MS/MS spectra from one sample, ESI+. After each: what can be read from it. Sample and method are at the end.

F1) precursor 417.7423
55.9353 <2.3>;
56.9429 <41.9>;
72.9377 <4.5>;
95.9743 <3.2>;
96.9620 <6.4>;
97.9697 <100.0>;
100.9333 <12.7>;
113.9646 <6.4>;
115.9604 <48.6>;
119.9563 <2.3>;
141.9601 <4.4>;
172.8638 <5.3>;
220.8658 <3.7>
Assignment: Reads as inorganic or metal-containing ion.

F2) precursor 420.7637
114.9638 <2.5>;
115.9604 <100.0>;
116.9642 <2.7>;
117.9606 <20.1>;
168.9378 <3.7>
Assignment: Reads as inorganic or metal-containing ion.

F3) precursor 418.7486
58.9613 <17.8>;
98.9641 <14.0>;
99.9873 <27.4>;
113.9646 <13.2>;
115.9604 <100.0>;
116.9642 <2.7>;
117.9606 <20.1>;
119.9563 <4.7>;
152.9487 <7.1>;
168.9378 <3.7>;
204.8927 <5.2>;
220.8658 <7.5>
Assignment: Reads as inorganic or metal-containing ion.
